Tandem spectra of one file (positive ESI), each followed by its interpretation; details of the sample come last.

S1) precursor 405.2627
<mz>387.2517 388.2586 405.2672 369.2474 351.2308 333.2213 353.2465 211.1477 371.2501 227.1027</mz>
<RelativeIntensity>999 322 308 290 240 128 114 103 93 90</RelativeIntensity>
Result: Ion C24H37O5+, likely [M+H]+ of C24H36O5; structure open. It comes off at 4.9 min.
Structure candidates for C24H36O5 [M+H]+, most likely first: 7% 2beta,3beta-Dihydroxy-6-oxo-5alpha-chol-7-en-24-oic acid, CC(CCC(=O)O)C1CCC2C3=CC(=O)C4CC(O)C(O)CC4(C)C3CCC21C; 5% 3alpha-Hydroxy-1,7-dioxo-5beta-cholan-24-oic Acid, CC(CCC(=O)O)C1CCC2C3C(=O)CC4CC(O)CC(=O)C4(C)C3CCC12C; 3% 6,7-diketolithocholic acid, CC(CCC(=O)O)C1CCC2C3C(=O)C(=O)C4CC(O)CCC4(C)C3CCC12C; 85% not listed
Peaks: 405.2672 precursor; 387.2517 C24H35O4+; 351.2308 C24H31O2+; 333.2213 C24H29O+; 211.1477 C16H19+

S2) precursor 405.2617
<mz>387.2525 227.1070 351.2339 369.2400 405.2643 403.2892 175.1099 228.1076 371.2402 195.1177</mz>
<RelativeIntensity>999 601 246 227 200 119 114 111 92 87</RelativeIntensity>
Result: Best ion formula, uncertain: C24H37O5+. It comes off at 5.0 min.

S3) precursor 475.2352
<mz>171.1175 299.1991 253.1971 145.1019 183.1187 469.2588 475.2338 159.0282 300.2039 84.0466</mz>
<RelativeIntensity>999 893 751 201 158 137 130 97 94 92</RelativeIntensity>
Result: Fragments with one fitting formula: 171.1175 C13H15+, 145.1019 C11H13+. It comes off at 5.0 min.

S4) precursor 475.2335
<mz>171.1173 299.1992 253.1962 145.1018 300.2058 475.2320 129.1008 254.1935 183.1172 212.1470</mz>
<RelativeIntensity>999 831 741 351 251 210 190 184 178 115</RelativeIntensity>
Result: Fragments with one fitting formula: 171.1173 C13H15+, 145.1018 C11H13+. It comes off at 5.0 min.

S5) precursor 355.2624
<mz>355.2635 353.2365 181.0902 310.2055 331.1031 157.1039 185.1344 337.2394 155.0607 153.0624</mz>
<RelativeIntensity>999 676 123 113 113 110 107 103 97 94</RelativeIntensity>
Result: The ion is C24H35O2+. A better scan would help confirm this. It comes off at 5.0 min.

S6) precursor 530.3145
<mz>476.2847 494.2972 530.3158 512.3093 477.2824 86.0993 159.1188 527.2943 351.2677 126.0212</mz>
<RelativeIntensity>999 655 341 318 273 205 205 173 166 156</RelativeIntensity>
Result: Best ion formula, uncertain: C27H48NO7S+. It comes off at 5.0 min.

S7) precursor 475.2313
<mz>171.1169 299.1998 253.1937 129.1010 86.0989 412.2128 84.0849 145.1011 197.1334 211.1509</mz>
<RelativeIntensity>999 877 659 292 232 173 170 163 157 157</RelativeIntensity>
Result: Mass differences fit C6H8O6 to 299.1998. Fragments with one fitting formula: 171.1169 C13H15+, 145.1011 C11H13+. It comes off at 5.0 min.

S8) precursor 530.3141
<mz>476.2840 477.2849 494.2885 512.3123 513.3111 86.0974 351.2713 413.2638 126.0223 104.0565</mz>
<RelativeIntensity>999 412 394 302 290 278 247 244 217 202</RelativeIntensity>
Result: The ion is C27H48NO7S+. It comes off at 5.0 min.

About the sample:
Organism: Mus musculus
Mass spectrometer: maXis
Preparation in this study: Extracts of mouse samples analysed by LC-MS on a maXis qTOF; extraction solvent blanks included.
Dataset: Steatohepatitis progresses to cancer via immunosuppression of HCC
